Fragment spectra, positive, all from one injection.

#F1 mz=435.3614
Abundant (> 40 %): m/z 98.984 [H4O4P+]
Less abundant (10–40 %): m/z 116.995
Low abundance (≤ 10 %): m/z 285.263; 433.379
Identity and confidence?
[M+H]+ of C24H51O4P; a weak lead is Tris(2-ethylhexyl)phosphate, CCCCC(CC)COP(=O)(OCC(CC)CCCC)OCC(CC)CCCC or something close to it. Estimated probability 0.52. RT = 9.6 min.
Chance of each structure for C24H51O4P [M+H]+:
  0.48 Tris(2-ethylhexyl)phosphate, CCCCC(CC)COP(=O)(OCC(CC)CCCC)OCC(CC)CCCC
  0.52 none of these

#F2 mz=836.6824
Abundant (> 40 %): m/z 227.201 [C14H27O2+]; 255.232 [C16H31O2+]; 283.264; 311.293 [C20H39O2+]; 836.683 [precursor]
Less abundant (10–40 %): m/z 228.204; 256.233; 284.265
Low abundance (≤ 10 %): m/z 95.086; 159.122; 199.243; 255.170; 312.292; 359.302
Best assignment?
[M+NH4]+ of C46H90O11; a weak lead is CCCCCCCCCCCCCCCCCC(=O)OCCOCCOCCOCCOCCOCCOCCOCCOC(=O)CCCCCCCCCCC or something close to it. Estimated probability 0.51. RT = 9.8 min.
Chance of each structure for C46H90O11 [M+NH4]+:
  0.51 CCCCCCCCCCCCCCCCCC(=O)OCCOCCOCCOCCOCCOCCOCCOCCOC(=O)CCCCCCCCCCC
  0.49 none of these

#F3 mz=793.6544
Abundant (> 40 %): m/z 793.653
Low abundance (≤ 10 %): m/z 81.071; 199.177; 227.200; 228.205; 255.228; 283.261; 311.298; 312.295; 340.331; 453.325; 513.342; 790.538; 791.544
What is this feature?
Not annotated. RT = 9.9 min

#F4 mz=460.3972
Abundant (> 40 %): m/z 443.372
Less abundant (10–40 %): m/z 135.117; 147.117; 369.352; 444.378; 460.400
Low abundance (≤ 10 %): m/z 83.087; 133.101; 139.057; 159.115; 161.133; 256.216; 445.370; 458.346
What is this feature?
Candidate ion formulas, none certain: C26H54NO5+ 0.42. Low-mass fragments fit 161.133 C12H17+, 135.117 C10H15+, 133.101 C10H13+. RT = 10.1 min

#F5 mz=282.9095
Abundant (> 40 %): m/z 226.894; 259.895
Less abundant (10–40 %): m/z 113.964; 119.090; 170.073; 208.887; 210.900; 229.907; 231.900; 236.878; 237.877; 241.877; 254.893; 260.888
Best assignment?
Reads as inorganic or metal-containing ion. Estimated probability 0.65. RT = 10.1 min

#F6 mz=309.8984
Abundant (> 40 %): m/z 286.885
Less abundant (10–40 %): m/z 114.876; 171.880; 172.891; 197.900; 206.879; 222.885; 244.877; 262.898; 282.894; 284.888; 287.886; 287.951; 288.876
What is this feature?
Reads as inorganic or metal-containing ion. Estimated probability 0.65. RT = 10.2 min

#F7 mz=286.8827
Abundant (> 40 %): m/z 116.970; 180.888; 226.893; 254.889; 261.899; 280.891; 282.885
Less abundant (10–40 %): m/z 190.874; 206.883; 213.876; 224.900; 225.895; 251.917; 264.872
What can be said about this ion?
Reads as inorganic or metal-containing ion. Estimated probability 0.65. RT = 10.2 min

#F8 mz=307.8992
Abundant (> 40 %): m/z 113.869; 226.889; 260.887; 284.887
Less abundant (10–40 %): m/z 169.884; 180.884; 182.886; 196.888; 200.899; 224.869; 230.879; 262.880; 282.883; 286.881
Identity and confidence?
Reads as inorganic or metal-containing ion. Estimated probability 0.65. RT = 10.2 min

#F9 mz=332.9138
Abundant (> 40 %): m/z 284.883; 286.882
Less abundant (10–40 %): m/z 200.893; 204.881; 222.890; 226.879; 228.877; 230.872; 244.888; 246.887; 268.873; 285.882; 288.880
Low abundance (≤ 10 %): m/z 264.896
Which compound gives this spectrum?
Reads as inorganic or metal-containing ion. Estimated probability 0.80. RT = 10.2 min

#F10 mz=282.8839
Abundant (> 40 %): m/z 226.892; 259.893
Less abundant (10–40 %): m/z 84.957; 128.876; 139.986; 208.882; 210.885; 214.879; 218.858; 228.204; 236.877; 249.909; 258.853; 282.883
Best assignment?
Reads as inorganic or metal-containing ion. Estimated probability 0.65. RT = 10.2 min

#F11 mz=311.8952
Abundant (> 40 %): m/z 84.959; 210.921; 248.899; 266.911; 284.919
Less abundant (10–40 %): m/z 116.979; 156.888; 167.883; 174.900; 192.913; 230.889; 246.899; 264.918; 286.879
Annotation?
Reads as inorganic or metal-containing ion. Estimated probability 0.80. RT = 10.2 min

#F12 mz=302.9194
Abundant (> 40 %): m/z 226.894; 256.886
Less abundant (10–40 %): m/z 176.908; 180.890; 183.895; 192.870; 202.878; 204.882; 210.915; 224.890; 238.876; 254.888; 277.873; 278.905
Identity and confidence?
Reads as inorganic or metal-containing ion. Estimated probability 0.65. RT = 10.2 min

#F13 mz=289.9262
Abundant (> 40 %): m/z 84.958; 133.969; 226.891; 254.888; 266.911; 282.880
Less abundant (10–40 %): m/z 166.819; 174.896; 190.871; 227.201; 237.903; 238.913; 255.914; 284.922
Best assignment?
Reads as inorganic or metal-containing ion. Estimated probability 0.65. RT = 10.3 min

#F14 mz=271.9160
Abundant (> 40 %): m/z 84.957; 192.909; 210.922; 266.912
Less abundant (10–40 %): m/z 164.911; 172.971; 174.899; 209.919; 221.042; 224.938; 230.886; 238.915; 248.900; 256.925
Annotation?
Reads as inorganic or metal-containing ion. Estimated probability 0.65. RT = 10.3 min

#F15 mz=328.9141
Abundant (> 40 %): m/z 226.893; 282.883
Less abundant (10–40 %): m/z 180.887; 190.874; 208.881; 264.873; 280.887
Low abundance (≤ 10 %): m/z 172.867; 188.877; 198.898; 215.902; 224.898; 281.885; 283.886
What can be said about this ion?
Reads as inorganic or metal-containing ion. Estimated probability 0.80. RT = 10.3 min

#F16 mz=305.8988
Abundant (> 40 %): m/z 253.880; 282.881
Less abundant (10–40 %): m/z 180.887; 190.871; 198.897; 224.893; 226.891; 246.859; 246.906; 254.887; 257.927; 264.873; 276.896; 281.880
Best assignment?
Reads as inorganic or metal-containing ion. Estimated probability 0.80. RT = 10.4 min

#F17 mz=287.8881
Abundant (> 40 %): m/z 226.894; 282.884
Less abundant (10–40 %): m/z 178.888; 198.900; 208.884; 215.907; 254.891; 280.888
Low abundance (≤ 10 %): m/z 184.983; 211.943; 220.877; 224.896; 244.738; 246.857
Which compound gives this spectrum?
Tentative composition C10H4BrKNS+. Much of the strong signal is not assigned to this ion. RT = 10.4 min

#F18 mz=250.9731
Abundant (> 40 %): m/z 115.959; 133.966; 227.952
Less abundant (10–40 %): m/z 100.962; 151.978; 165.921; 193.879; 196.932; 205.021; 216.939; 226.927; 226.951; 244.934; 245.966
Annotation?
Reads as inorganic or metal-containing ion. Estimated probability 0.65. RT = 10.4 min

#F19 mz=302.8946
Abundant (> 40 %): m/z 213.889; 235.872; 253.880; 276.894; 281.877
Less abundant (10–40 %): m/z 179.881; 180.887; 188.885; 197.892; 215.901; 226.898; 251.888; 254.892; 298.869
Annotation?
Reads as inorganic or metal-containing ion. Estimated probability 0.65. RT = 10.7 min

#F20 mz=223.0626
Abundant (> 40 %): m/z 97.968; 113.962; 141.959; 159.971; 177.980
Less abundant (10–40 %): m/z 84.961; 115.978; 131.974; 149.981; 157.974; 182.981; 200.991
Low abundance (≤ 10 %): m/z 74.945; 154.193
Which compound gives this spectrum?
Reads as inorganic or metal-containing ion. Estimated probability 0.80. RT = 10.7 min

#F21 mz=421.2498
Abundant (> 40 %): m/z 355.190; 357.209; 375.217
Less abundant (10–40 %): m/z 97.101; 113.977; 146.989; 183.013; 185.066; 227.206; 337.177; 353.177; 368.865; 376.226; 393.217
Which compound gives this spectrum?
Precursor loses C2H4 to 393.217, CH3NO to 376.226. Low-mass fragments fit 97.101 C7H13+. RT = 10.7 min

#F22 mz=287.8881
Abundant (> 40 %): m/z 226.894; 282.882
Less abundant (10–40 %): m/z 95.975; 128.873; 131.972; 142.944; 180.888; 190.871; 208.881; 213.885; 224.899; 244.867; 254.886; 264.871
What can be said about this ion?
Reads as inorganic or metal-containing ion. Estimated probability 0.65. RT = 10.7 min

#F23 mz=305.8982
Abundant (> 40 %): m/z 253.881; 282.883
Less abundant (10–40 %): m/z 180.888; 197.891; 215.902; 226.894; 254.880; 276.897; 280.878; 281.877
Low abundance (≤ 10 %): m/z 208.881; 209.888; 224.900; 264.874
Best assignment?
Reads as inorganic or metal-containing ion. Estimated probability 0.80. RT = 10.8 min

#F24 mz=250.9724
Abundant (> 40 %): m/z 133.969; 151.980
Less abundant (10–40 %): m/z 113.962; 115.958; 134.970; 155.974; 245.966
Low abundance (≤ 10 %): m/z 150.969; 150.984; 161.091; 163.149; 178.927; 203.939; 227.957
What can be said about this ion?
Reads as inorganic or metal-containing ion. Estimated probability 0.80. RT = 11.3 min

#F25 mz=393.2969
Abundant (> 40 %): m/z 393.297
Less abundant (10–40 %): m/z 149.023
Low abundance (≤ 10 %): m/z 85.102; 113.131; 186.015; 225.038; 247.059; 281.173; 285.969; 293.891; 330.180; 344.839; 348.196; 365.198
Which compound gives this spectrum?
Tentative composition C24H41O4+. This scan alone may not settle the call. RT = 11.4 min

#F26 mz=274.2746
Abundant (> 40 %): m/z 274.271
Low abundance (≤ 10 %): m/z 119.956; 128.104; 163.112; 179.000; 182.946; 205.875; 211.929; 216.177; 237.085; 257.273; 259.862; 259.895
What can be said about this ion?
Tentative composition C16H36NO2+. This scan alone may not settle the call. RT = 11.5 min

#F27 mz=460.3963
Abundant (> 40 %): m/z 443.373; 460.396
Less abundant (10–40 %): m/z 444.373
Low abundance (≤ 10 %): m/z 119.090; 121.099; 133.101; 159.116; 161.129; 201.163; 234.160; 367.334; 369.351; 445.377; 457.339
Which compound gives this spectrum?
Tentative composition C30H54NS+. This scan alone may not settle the call. RT = 11.6 min

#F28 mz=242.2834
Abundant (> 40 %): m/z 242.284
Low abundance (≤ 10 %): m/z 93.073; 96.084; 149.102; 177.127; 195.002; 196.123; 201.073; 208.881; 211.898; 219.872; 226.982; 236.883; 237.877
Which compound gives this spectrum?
Tentative composition C16H36N+. This scan alone may not settle the call. RT = 11.6 min

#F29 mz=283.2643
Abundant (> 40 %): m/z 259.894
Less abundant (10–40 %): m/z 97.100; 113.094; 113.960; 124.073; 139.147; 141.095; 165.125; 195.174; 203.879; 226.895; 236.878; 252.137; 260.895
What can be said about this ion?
Low-mass fragments fit 139.147 C10H19+. RT = 11.8 min

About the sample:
Species: Homo sapiens
Mass spectrometer: maXis
Treatment: diet with more than 30 types of plants
Method: maXis QTOF LC-MS
Dataset: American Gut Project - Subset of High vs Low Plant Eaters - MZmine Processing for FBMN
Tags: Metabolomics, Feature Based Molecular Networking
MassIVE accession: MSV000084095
